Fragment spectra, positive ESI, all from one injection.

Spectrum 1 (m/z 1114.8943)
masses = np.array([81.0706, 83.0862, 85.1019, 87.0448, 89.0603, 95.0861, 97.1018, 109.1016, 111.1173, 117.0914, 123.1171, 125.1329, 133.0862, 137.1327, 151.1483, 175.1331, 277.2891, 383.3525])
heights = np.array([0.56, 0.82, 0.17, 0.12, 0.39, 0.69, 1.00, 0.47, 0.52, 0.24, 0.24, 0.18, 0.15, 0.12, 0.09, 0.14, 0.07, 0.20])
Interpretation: Low-mass fragments fit 151.1483 C11H19+, 137.1327 C10H17+, 133.0862 C6H13O3+, 125.1329 C9H17+, 123.1171 C9H15+, 117.0914 C6H13O2+, 111.1173 C8H15+, 109.1016 C8H13+, 97.1018 C7H13+, 95.0861 C7H11+, 89.0603 C4H9O2+, 87.0448 C4H7O2+, 85.1019 C6H13+, 83.0862 C6H11+, 81.0706 C6H9+. Often a marker: 89.0603 (polyethylene glycol unit); isomers are possible. No formula scored well. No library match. Retention 618 s.

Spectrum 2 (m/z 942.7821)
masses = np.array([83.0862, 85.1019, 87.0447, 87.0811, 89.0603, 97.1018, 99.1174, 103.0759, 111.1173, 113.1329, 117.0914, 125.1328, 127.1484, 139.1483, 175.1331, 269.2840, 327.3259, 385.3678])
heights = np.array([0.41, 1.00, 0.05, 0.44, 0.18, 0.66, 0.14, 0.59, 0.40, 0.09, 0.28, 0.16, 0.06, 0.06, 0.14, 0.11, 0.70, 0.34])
ion = ["C6H11+", "C6H13+", "C4H7O2+", "C5H11O+", "", "C7H13+", "C7H15+", "C5H11O2+", "C8H15+", "C8H17+", "C6H13O2+", "C9H17+", "C9H19+", "C10H19+", "C9H19O3+", "C18H37O+", "C21H43O2+", "C24H49O3+"]
Interpretation: Ion formula probably C51H108NO13+. Estimated probability 0.62. Retention 626 s.

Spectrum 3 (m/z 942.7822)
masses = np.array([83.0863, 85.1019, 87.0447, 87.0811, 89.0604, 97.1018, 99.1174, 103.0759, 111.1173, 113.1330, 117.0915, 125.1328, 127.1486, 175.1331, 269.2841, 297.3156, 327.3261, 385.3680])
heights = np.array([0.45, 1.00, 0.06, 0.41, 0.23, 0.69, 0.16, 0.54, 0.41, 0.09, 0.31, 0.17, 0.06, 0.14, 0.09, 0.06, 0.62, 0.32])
ion = ["C6H11+", "C6H13+", "C4H7O2+", "C5H11O+", "", "C7H13+", "C7H15+", "C5H11O2+", "C8H15+", "C8H17+", "C6H13O2+", "C9H17+", "C9H19+", "C9H19O3+", "C18H37O+", "C20H41O+", "C21H43O2+", "C24H49O3+"]
Interpretation: Ion formula probably C51H108NO13+. Estimated probability 0.62. Retention 622 s.

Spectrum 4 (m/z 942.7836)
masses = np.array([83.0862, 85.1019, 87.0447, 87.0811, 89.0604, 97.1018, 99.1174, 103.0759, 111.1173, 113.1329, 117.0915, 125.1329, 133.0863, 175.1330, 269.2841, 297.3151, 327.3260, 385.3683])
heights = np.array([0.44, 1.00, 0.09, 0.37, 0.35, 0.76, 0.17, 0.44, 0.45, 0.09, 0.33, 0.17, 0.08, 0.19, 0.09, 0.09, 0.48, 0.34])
ion = ["C6H11+", "C6H13+", "C4H7O2+", "C5H11O+", "", "C7H13+", "C7H15+", "C5H11O2+", "C8H15+", "C8H17+", "C6H13O2+", "C9H17+", "", "C9H19O3+", "C18H37O+", "C20H41O+", "C21H43O2+", "C24H49O3+"]
Interpretation: Ion formula probably C51H108NO13+. Estimated probability 0.62. Retention 616 s.

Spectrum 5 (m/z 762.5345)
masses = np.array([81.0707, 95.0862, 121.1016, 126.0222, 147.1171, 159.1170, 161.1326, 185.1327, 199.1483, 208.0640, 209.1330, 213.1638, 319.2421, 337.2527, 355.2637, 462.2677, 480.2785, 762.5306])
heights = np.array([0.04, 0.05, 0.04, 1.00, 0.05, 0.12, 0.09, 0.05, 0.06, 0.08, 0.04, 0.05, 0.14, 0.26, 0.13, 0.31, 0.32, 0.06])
ion = ["C6H9+", "C7H11+", "C9H13+", "C2H8NO3S+", "C11H15+", "C12H15+", "C12H17+", "C14H17+", "C15H19+", "C7H14NO4S+", "C16H17+", "C16H21+", "C24H31+", "C24H33O+", "C24H35O2+", "C26H40NO4S+", "C26H42NO5S+", "C44H76NO7S+ (precursor)"]
Interpretation: Ion formula probably C44H76NO7S+. Estimated probability 0.52. Retention 611 s.
Chance of each structure for C44H75NO7S [M+H]+: CCCCCCCCC=CCCCCCCCC(=O)OC1CCC2(C)C(CC(=O)C3C2CCC2(C)C(C(C)CCC(=O)NCCS(=O)(=O)O)CCC32)C1 (in silico) 16%; other 84%

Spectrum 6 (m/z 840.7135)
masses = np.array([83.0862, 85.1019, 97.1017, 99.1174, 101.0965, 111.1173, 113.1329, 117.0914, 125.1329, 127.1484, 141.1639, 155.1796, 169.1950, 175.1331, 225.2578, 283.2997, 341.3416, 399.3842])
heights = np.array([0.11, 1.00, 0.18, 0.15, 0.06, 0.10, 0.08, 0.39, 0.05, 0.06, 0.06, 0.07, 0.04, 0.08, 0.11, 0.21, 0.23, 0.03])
ion = ["C6H11+", "C6H13+", "C7H13+", "C7H15+", "C6H13O+", "C8H15+", "C8H17+", "C6H13O2+", "C9H17+", "C9H19+", "C10H21+", "C11H23+", "", "C9H19O3+", "C16H33+", "C19H39O+", "C22H45O2+", ""]
Interpretation: C46H98NO11+; most likely C46H94O11 as [M+NH4]+. No structure assigned. Estimated probability 0.89. Retention 613 s.
Chance of each structure for C46H94O11 [M+NH4]+: CCCCCCCCCCCCCCCCOCC(C)OCC(C)OCC(C)OCC(C)OCC(C)OCC(C)OCC(C)OCC(C)OCC(C)OCC(C)O (in silico) 20%; other 80%

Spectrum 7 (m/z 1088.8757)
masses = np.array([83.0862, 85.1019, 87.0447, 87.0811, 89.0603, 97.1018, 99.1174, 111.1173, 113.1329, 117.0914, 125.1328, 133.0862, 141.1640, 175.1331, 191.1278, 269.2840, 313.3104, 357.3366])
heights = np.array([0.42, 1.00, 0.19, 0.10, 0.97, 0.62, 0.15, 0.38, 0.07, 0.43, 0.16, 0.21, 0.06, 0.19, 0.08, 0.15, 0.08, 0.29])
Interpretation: Low-mass fragments fit 141.1640 C10H21+, 133.0862 C6H13O3+, 125.1328 C9H17+, 117.0914 C6H13O2+, 113.1329 C8H17+, 111.1173 C8H15+, 99.1174 C7H15+, 97.1018 C7H13+, 89.0603 C4H9O2+, 87.0811 C5H11O+, 87.0447 C4H7O2+, 85.1019 C6H13+, 83.0862 C6H11+. Often a marker: 133.0862 (polyethylene glycol unit), 89.0603 (polyethylene glycol unit); isomers are possible. No formula scored well. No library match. Retention 626 s.

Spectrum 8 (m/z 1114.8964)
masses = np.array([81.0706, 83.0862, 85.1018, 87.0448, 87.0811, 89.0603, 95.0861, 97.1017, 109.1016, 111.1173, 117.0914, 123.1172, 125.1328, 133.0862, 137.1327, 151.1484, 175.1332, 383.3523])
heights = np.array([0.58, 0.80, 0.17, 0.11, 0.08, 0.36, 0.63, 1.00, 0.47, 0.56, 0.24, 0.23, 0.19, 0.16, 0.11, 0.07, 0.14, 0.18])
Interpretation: Low-mass fragments fit 151.1484 C11H19+, 137.1327 C10H17+, 133.0862 C6H13O3+, 125.1328 C9H17+, 123.1172 C9H15+, 117.0914 C6H13O2+, 111.1173 C8H15+, 109.1016 C8H13+, 97.1017 C7H13+, 95.0861 C7H11+, 89.0603 C4H9O2+, 87.0811 C5H11O+, 87.0448 C4H7O2+, 85.1018 C6H13+, 83.0862 C6H11+, 81.0706 C6H9+. Often a marker: 133.0862 (polyethylene glycol unit), 89.0603 (polyethylene glycol unit); isomers are possible. No formula scored well. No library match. Retention 621 s.

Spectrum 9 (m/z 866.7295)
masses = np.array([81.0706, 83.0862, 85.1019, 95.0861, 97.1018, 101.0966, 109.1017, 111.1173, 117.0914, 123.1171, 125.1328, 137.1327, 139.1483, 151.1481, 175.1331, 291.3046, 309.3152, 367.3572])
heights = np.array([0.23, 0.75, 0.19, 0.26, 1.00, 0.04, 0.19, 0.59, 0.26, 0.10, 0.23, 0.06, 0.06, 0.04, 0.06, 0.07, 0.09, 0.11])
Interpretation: Low-mass fragments fit 139.1483 C10H19+, 137.1327 C10H17+, 125.1328 C9H17+, 123.1171 C9H15+, 117.0914 C6H13O2+, 111.1173 C8H15+, 109.1017 C8H13+, 97.1018 C7H13+, 95.0861 C7H11+, 85.1019 C6H13+, 83.0862 C6H11+, 81.0706 C6H9+. No formula scored well. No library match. Retention 622 s.

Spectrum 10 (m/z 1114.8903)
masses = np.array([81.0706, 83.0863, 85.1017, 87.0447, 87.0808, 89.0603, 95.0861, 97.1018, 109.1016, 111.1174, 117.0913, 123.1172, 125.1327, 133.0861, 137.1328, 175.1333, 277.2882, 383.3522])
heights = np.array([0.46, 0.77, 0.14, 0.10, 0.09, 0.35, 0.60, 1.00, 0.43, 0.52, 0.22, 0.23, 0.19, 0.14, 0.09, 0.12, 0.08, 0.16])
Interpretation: Low-mass fragments fit 137.1328 C10H17+, 133.0861 C6H13O3+, 125.1327 C9H17+, 123.1172 C9H15+, 117.0913 C6H13O2+, 111.1174 C8H15+, 109.1016 C8H13+, 97.1018 C7H13+, 95.0861 C7H11+, 89.0603 C4H9O2+, 87.0808 C5H11O+, 87.0447 C4H7O2+, 85.1017 C6H13+, 83.0863 C6H11+, 81.0706 C6H9+. Often a marker: 89.0603 (polyethylene glycol unit); isomers are possible. No formula scored well. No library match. Retention 612 s.

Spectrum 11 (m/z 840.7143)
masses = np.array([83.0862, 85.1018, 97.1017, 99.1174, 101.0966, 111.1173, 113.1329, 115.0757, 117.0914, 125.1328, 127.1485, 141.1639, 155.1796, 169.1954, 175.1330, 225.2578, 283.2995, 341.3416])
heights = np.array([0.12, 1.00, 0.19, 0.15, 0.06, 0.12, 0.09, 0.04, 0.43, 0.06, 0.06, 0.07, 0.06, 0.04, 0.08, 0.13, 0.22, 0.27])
ion = ["C6H11+", "C6H13+", "C7H13+", "C7H15+", "C6H13O+", "C8H15+", "C8H17+", "", "C6H13O2+", "C9H17+", "C9H19+", "C10H21+", "C11H23+", "", "C9H19O3+", "C16H33+", "C19H39O+", "C22H45O2+"]
Interpretation: C46H98NO11+; most likely C46H94O11 as [M+NH4]+. No structure assigned. Estimated probability 0.89. Retention 619 s.
Chance of each structure for C46H94O11 [M+NH4]+: CCCCCCCCCCCCCCCCOCC(C)OCC(C)OCC(C)OCC(C)OCC(C)OCC(C)OCC(C)OCC(C)OCC(C)OCC(C)O (in silico) 20%; other 80%

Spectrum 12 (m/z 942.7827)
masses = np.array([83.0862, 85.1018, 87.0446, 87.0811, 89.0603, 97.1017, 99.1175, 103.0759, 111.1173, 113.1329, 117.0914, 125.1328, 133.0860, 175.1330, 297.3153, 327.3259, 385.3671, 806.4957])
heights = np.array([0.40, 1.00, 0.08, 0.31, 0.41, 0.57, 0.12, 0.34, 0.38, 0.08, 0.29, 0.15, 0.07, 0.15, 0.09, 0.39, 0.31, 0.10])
ion = ["C6H11+", "C6H13+", "C4H7O2+", "C5H11O+", "", "C7H13+", "C7H15+", "C5H11O2+", "C8H15+", "C8H17+", "C6H13O2+", "C9H17+", "", "C9H19O3+", "C20H41O+", "C21H43O2+", "C24H49O3+", ""]
Interpretation: Ion formula probably C51H108NO13+. Estimated probability 0.62. Retention 610 s.

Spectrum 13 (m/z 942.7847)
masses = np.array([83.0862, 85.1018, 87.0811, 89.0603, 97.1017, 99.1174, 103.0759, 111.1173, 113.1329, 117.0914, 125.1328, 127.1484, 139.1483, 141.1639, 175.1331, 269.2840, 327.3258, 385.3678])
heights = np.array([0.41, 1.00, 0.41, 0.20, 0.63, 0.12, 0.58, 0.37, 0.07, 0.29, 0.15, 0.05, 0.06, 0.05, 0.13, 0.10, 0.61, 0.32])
ion = ["C6H11+", "C6H13+", "C5H11O+", "", "C7H13+", "C7H15+", "C5H11O2+", "C8H15+", "C8H17+", "C6H13O2+", "C9H17+", "C9H19+", "C10H19+", "C10H21+", "C9H19O3+", "C18H37O+", "C21H43O2+", "C24H49O3+"]
Interpretation: Ion formula probably C51H108NO13+. Estimated probability 0.62. Retention 625 s.

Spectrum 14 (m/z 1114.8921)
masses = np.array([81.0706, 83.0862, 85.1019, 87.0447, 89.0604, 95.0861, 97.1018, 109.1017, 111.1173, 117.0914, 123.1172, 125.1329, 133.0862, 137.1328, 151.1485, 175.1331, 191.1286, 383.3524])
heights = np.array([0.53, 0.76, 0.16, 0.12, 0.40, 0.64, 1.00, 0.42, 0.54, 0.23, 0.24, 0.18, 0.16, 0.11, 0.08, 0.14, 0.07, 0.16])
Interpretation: Low-mass fragments fit 151.1485 C11H19+, 137.1328 C10H17+, 133.0862 C6H13O3+, 125.1329 C9H17+, 123.1172 C9H15+, 117.0914 C6H13O2+, 111.1173 C8H15+, 109.1017 C8H13+, 97.1018 C7H13+, 95.0861 C7H11+, 89.0604 C4H9O2+, 87.0447 C4H7O2+, 85.1019 C6H13+, 83.0862 C6H11+, 81.0706 C6H9+. Often a marker: 133.0862 (polyethylene glycol unit), 89.0604 (polyethylene glycol unit); isomers are possible. No formula scored well. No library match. Retention 618 s.

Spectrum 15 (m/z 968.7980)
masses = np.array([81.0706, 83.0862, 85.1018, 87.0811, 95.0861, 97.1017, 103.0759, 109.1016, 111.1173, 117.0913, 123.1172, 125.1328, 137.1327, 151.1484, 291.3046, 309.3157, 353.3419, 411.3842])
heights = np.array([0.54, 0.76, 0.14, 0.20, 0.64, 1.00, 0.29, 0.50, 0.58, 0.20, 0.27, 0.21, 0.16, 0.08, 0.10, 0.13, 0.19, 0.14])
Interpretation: Low-mass fragments fit 151.1484 C11H19+, 137.1327 C10H17+, 125.1328 C9H17+, 123.1172 C9H15+, 117.0913 C6H13O2+, 111.1173 C8H15+, 109.1016 C8H13+, 103.0759 C5H11O2+, 97.1017 C7H13+, 95.0861 C7H11+, 87.0811 C5H11O+, 85.1018 C6H13+, 83.0862 C6H11+, 81.0706 C6H9+. No formula scored well. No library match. Retention 620 s.

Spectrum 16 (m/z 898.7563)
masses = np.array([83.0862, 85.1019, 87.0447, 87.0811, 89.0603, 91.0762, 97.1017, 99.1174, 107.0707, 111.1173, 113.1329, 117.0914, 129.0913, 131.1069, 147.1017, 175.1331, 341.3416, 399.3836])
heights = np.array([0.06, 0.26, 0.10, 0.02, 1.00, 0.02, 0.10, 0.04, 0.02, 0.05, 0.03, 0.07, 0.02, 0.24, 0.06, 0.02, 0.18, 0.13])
ion = ["C6H11+", "C6H13+", "C4H7O2+", "", "", "", "C7H13+", "C7H15+", "", "C8H15+", "", "C6H13O2+", "", "C7H15O2+", "C7H15O3+", "", "C22H45O2+", "C25H51O3+"]
Interpretation: Ion formula probably C49H104NO12+. Estimated probability 0.62. Retention 628 s.

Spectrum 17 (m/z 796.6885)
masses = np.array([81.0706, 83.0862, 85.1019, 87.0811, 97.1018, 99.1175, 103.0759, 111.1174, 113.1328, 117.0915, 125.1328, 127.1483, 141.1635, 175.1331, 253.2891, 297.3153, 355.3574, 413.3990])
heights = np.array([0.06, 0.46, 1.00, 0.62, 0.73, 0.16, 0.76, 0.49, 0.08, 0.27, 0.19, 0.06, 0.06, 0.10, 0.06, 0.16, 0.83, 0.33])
ion = ["C6H9+", "C6H11+", "C6H13+", "C5H11O+", "C7H13+", "C7H15+", "C5H11O2+", "C8H15+", "C8H17+", "C6H13O2+", "C9H17+", "C9H19+", "C10H21+", "C9H19O3+", "C18H37+", "C20H41O+", "C23H47O2+", "C26H53O3+"]
Interpretation: C44H94NO10+; most likely C44H90O10 as [M+NH4]+. No structure assigned. Class: Organooxygen compounds. Estimated probability 0.79. Retention 619 s.
Chance of each structure for C44H90O10 [M+NH4]+: CCCCCCCCCCCCCCCCCCOCCOCC(C)OCC(C)OCC(C)OCC(C)OCC(C)OCC(C)OCC(C)OCC(C)O (in silico) 11%; other 89%

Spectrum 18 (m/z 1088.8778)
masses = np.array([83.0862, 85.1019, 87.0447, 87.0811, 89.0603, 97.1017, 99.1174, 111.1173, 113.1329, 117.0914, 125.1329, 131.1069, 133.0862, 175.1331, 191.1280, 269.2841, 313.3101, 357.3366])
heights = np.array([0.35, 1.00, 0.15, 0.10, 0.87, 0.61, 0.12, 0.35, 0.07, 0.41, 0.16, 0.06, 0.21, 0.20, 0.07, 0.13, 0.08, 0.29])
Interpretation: Low-mass fragments fit 133.0862 C6H13O3+, 131.1069 C7H15O2+, 125.1329 C9H17+, 117.0914 C6H13O2+, 113.1329 C8H17+, 111.1173 C8H15+, 99.1174 C7H15+, 97.1017 C7H13+, 89.0603 C4H9O2+, 87.0811 C5H11O+, 87.0447 C4H7O2+, 85.1019 C6H13+, 83.0862 C6H11+. Often a marker: 133.0862 (polyethylene glycol unit), 89.0603 (polyethylene glycol unit); isomers are possible. No formula scored well. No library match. Retention 623 s.

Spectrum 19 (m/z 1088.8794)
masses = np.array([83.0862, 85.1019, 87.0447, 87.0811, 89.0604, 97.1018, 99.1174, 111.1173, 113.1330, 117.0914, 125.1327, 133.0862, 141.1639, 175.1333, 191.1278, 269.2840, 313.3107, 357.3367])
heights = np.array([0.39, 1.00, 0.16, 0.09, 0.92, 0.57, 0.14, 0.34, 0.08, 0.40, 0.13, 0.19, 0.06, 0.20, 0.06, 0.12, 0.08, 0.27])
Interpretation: Low-mass fragments fit 141.1639 C10H21+, 133.0862 C6H13O3+, 125.1327 C9H17+, 117.0914 C6H13O2+, 113.1330 C8H17+, 111.1173 C8H15+, 99.1174 C7H15+, 97.1018 C7H13+, 89.0604 C4H9O2+, 87.0811 C5H11O+, 87.0447 C4H7O2+, 85.1019 C6H13+, 83.0862 C6H11+. Often a marker: 133.0862 (polyethylene glycol unit), 89.0604 (polyethylene glycol unit); isomers are possible. No formula scored well. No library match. Retention 614 s.

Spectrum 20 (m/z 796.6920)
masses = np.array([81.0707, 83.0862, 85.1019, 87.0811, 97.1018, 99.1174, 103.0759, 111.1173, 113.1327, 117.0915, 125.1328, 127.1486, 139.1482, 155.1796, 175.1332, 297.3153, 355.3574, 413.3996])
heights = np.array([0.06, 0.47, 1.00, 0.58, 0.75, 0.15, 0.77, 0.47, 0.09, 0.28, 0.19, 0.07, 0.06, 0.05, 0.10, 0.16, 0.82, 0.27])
ion = ["C6H9+", "C6H11+", "C6H13+", "C5H11O+", "C7H13+", "C7H15+", "C5H11O2+", "C8H15+", "C8H17+", "C6H13O2+", "C9H17+", "C9H19+", "C10H19+", "C11H23+", "C9H19O3+", "C20H41O+", "C23H47O2+", "C26H53O3+"]
Interpretation: C44H94NO10+; most likely C44H90O10 as [M+NH4]+. No structure assigned. Class: Organooxygen compounds. Estimated probability 0.79. Retention 627 s.
Chance of each structure for C44H90O10 [M+NH4]+: CCCCCCCCCCCCCCCCCCOCCOCC(C)OCC(C)OCC(C)OCC(C)OCC(C)OCC(C)OCC(C)OCC(C)O (in silico) 11%; other 89%

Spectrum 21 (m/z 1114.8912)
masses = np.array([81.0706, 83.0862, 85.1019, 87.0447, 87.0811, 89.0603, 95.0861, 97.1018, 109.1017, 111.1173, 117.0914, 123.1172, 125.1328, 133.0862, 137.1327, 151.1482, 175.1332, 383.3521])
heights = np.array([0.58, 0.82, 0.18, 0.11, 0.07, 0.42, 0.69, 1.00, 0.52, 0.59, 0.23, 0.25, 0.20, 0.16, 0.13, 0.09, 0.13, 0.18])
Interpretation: Low-mass fragments fit 151.1482 C11H19+, 137.1327 C10H17+, 133.0862 C6H13O3+, 125.1328 C9H17+, 123.1172 C9H15+, 117.0914 C6H13O2+, 111.1173 C8H15+, 109.1017 C8H13+, 97.1018 C7H13+, 95.0861 C7H11+, 89.0603 C4H9O2+, 87.0811 C5H11O+, 87.0447 C4H7O2+, 85.1019 C6H13+, 83.0862 C6H11+, 81.0706 C6H9+. Often a marker: 133.0862 (polyethylene glycol unit), 89.0603 (polyethylene glycol unit); isomers are possible. No formula scored well. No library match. Retention 623 s.

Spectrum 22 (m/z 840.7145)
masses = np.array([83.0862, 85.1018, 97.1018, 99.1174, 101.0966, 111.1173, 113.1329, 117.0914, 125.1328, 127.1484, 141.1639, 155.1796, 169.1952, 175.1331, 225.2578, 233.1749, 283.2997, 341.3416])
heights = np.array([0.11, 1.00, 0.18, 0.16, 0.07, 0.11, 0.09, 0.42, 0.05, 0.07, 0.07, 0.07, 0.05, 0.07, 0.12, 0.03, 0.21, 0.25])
ion = ["C6H11+", "C6H13+", "C7H13+", "C7H15+", "C6H13O+", "C8H15+", "C8H17+", "C6H13O2+", "C9H17+", "C9H19+", "C10H21+", "C11H23+", "C12H25+", "C9H19O3+", "C16H33+", "", "C19H39O+", "C22H45O2+"]
Interpretation: C46H98NO11+; most likely C46H94O11 as [M+NH4]+. No structure assigned. Estimated probability 0.89. Retention 625 s.
Chance of each structure for C46H94O11 [M+NH4]+: CCCCCCCCCCCCCCCCOCC(C)OCC(C)OCC(C)OCC(C)OCC(C)OCC(C)OCC(C)OCC(C)OCC(C)OCC(C)O (in silico) 20%; other 80%

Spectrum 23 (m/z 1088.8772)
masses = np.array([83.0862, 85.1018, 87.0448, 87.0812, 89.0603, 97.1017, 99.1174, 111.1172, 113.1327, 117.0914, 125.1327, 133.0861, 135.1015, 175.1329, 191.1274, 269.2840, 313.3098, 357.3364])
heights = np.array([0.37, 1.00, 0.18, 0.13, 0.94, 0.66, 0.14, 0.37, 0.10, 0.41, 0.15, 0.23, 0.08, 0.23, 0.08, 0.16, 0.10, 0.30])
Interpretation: Low-mass fragments fit 135.1015 C6H15O3+, 133.0861 C6H13O3+, 125.1327 C9H17+, 117.0914 C6H13O2+, 113.1327 C8H17+, 111.1172 C8H15+, 99.1174 C7H15+, 97.1017 C7H13+, 89.0603 C4H9O2+, 87.0812 C5H11O+, 87.0448 C4H7O2+, 85.1018 C6H13+, 83.0862 C6H11+. Often a marker: 133.0861 (polyethylene glycol unit), 89.0603 (polyethylene glycol unit); isomers are possible. No formula scored well. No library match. Retention 610 s.

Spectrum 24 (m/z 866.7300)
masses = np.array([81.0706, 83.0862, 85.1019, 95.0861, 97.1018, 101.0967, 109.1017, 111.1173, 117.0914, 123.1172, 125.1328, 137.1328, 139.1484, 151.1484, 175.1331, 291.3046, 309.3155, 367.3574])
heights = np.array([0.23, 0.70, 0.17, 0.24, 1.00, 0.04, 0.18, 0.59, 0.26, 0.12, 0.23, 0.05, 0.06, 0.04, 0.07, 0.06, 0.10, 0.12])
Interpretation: Low-mass fragments fit 139.1484 C10H19+, 137.1328 C10H17+, 125.1328 C9H17+, 123.1172 C9H15+, 117.0914 C6H13O2+, 111.1173 C8H15+, 109.1017 C8H13+, 97.1018 C7H13+, 95.0861 C7H11+, 85.1019 C6H13+, 83.0862 C6H11+, 81.0706 C6H9+. No formula scored well. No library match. Retention 616 s.

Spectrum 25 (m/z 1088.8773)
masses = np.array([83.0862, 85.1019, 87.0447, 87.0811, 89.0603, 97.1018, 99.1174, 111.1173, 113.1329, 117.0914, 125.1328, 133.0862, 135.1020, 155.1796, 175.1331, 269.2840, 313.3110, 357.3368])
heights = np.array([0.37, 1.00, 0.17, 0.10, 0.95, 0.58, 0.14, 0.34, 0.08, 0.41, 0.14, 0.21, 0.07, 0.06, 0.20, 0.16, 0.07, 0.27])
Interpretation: Low-mass fragments fit 155.1796 C11H23+, 135.1020 C6H15O3+, 133.0862 C6H13O3+, 125.1328 C9H17+, 117.0914 C6H13O2+, 113.1329 C8H17+, 111.1173 C8H15+, 99.1174 C7H15+, 97.1018 C7H13+, 89.0603 C4H9O2+, 87.0811 C5H11O+, 87.0447 C4H7O2+, 85.1019 C6H13+, 83.0862 C6H11+. Often a marker: 133.0862 (polyethylene glycol unit), 89.0603 (polyethylene glycol unit); isomers are possible. No formula scored well. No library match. Retention 617 s.

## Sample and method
Species: Mus musculus
Acquired on: Q Exactive
Study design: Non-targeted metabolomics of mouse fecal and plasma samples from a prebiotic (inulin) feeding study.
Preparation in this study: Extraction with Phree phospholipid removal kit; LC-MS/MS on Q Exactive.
Run details: treatment: inulin prebiotic; material: plasma; extract: Phree phospholipid removal kit
Dataset: Plasma and Fecal Samples
Keywords: metabolomics, plasma
